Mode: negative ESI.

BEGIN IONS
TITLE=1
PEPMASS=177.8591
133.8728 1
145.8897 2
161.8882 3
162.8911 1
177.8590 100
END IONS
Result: Reads as inorganic or metal-containing ion. Eluted at 29.5 min. CE 21.5.

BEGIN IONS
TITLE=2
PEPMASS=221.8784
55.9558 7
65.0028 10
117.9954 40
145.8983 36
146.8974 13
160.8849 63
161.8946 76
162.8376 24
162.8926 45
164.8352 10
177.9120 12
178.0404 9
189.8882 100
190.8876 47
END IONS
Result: Reads as inorganic or metal-containing ion. Eluted at 29.5 min. CE 21.5.

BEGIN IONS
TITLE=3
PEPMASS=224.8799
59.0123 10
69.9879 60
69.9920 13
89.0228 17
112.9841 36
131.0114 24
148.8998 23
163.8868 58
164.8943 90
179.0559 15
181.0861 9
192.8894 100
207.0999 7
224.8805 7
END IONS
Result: Reads as inorganic or metal-containing ion. Eluted at 29.5 min. CE 21.5.

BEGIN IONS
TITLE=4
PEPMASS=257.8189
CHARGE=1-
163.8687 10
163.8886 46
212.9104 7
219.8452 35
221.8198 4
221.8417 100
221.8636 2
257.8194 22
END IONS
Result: Reads as inorganic or metal-containing ion. Eluted at 29.5 min. CE 21.5.

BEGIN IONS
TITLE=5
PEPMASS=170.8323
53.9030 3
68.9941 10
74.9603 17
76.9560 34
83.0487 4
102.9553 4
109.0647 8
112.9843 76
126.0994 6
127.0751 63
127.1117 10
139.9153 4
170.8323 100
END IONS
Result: Reads as inorganic or metal-containing ion. The spectrum may be mixed. Eluted at 29.5 min. CE 21.5.

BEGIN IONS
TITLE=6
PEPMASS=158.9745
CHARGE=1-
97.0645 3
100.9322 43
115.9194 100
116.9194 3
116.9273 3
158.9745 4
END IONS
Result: Reads as inorganic or metal-containing ion. Eluted at 29.5 min. CE 21.5.

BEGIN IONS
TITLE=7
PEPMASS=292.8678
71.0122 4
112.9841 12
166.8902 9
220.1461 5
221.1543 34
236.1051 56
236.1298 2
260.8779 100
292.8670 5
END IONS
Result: Reads as inorganic or metal-containing ion. The spectrum may be mixed. Eluted at 29.5 min. CE 21.5.

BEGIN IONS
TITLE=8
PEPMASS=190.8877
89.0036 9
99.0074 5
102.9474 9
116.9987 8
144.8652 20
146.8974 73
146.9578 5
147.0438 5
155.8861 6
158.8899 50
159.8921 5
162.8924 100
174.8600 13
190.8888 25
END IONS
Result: Reads as inorganic or metal-containing ion. The spectrum may be mixed. Eluted at 29.5 min. CE 21.5.

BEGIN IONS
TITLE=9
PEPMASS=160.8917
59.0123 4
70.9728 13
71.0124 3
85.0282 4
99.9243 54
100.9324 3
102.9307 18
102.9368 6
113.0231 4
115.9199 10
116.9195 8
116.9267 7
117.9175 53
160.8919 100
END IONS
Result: Reads as inorganic or metal-containing ion. The spectrum may be mixed. Eluted at 29.5 min. CE 21.5.

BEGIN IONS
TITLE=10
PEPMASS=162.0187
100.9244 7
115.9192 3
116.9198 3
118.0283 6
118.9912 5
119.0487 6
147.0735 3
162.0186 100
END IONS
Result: Reads as inorganic or metal-containing ion. A better scan would help confirm this. The spectrum may be mixed. Eluted at 29.5 min. CE 21.5.

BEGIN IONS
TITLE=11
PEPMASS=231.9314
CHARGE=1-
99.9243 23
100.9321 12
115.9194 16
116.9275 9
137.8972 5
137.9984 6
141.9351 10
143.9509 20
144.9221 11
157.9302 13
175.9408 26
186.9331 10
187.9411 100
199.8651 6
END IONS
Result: Reads as inorganic or metal-containing ion. Eluted at 29.5 min. CE 21.5.

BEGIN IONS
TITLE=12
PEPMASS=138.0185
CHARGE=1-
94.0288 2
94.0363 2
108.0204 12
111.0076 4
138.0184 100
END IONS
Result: Reads as inorganic or metal-containing ion. A better scan would help confirm this. Eluted at 29.5 min. CE 21.5.

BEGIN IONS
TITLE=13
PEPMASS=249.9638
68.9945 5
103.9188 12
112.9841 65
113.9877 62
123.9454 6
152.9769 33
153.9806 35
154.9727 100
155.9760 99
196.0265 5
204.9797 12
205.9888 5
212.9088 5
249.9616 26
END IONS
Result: Reads as inorganic or metal-containing ion. Eluted at 29.5 min. CE 21.5.

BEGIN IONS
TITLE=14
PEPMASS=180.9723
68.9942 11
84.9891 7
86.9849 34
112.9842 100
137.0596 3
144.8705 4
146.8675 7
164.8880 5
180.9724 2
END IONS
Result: Reads as inorganic or metal-containing ion. The spectrum may be mixed. Eluted at 29.5 min. CE 21.5.

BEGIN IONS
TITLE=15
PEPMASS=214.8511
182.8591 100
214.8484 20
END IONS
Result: Reads as inorganic or metal-containing ion. A better scan would help confirm this. The spectrum may be mixed. Eluted at 29.5 min. CE 21.5.

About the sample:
Sample origin: Solanum lycopersicum
Instrument: Thermo Q Exactive Plus Orbitrap
Study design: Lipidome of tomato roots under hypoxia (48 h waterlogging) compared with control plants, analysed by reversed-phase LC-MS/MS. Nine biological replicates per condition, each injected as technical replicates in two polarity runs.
Treatment: control (no waterlogging)
Extract: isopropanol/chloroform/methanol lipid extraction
Material: roots
Method: C30 reversed phase, negative mode
Strain: Moneymaker
Project: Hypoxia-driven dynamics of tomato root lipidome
